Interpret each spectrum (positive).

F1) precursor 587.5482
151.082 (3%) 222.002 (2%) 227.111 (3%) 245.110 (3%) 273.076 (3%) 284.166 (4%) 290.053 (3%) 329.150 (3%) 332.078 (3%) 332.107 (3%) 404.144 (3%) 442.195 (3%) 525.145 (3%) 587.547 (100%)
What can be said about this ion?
Tentative composition C36H72N2NaO2+. This ion alone may not settle the call. tR 10.7 min.

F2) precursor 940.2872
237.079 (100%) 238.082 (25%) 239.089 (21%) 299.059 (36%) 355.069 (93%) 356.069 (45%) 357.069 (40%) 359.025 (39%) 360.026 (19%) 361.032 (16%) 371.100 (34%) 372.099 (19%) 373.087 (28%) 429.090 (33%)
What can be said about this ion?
Reads as siloxane background ion. Estimated probability 0.95. tR 11.4 min.

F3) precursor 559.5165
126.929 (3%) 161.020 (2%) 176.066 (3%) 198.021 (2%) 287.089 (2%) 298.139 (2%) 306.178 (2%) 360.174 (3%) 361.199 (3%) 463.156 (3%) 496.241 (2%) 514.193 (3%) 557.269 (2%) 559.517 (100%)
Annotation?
Tentative composition C34H68N2NaO2+. This ion alone may not settle the call. tR 11.5 min.

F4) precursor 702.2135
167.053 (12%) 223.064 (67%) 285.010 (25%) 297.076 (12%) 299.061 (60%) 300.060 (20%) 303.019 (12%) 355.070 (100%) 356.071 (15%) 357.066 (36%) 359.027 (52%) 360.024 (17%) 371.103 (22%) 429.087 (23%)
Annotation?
Reads as siloxane background ion. Estimated probability 0.95. tR 10.6 min.

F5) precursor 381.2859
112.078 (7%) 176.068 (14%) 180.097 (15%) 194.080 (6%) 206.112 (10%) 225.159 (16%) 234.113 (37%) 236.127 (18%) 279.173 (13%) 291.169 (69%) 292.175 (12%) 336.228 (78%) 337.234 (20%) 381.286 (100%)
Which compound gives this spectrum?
Likely formula C20H36N4O3 ([M+H]+, ion C20H37N4O3+). tR 11.5 min.

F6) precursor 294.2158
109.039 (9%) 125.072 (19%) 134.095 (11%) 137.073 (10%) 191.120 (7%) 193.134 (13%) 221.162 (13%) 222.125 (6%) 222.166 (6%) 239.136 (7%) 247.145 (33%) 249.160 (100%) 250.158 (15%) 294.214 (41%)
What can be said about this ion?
Fragments with one fitting formula: 134.095 C9H12N+, 109.039 C5H5N2O+. tR 11.2 min.

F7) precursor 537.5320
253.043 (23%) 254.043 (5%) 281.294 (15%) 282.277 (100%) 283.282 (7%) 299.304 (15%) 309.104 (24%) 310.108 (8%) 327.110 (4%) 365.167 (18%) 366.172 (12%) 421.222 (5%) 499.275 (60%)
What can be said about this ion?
Likely N-[2-(hexadecanoylamino)ethyl]hexadecanamide, CCCCCCCCCCCCCCCC(=O)NCCNC(=O)CCCCCCCCCCCCCCC or a close isomer (C34H68N2O2, [M+H]+). Some main peaks are unassigned, so the spectrum may be mixed. tR 11.1 min.

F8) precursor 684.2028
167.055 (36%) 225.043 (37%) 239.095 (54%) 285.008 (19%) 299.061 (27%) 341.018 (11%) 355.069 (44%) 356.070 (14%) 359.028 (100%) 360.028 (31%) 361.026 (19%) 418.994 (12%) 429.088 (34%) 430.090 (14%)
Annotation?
Reads as siloxane background ion. Estimated probability 0.95. tR 10.5 min.

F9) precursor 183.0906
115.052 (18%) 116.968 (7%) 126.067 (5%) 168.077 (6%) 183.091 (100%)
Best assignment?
Tentative composition C12H11N2+. tR 10.9 min.

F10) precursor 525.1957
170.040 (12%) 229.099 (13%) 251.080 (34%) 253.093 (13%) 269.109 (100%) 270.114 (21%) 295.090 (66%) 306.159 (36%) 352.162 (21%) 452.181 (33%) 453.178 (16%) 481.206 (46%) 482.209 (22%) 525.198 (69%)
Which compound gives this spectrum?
Losses from the precursor: CO2 to 481.206. tR 10.8 min.

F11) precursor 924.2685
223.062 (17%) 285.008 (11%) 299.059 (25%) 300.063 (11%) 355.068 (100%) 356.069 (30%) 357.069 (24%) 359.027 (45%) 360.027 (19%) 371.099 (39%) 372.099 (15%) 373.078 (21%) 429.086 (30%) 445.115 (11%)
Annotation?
Reads as siloxane background ion. Estimated probability 0.95. tR 10.6 min.

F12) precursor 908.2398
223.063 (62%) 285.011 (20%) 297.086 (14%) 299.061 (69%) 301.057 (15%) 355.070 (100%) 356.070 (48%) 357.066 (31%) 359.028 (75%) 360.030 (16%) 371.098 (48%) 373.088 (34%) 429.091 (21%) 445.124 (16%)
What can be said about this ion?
Reads as siloxane background ion. Estimated probability 0.95. tR 11.2 min.

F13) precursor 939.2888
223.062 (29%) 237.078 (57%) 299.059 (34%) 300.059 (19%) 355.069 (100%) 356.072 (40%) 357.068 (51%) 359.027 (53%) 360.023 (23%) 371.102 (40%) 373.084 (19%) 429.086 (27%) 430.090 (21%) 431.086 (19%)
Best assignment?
Reads as siloxane background ion. Estimated probability 0.95. tR 11.5 min.

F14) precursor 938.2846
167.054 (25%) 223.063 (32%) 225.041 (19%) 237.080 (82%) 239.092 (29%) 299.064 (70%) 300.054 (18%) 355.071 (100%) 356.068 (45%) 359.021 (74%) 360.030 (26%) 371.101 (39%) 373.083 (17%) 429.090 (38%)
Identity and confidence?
Reads as siloxane background ion. Estimated probability 0.95. tR 11.4 min.

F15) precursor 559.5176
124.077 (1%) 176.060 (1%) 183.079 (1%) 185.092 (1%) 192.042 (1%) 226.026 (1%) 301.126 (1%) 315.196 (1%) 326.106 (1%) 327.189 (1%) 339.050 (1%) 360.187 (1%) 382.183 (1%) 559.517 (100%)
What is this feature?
Ion formula C34H68N2NaO2+; adduct and structure open. This ion alone may not settle the call. tR 11.0 min.

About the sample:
Sample origin: Staphylococcus aureus
Instrument: maXis
Preparation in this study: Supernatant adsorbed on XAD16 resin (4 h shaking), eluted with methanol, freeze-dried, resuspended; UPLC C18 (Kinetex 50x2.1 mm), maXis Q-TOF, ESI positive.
Sample: treatment: monoculture; setting: anaerobic culture; strain: JE2; material: culture supernatant XAD16 extract; method: C18 reversed phase, ESI positive, maXis Q-TOF; medium: BHI liquid medium
Data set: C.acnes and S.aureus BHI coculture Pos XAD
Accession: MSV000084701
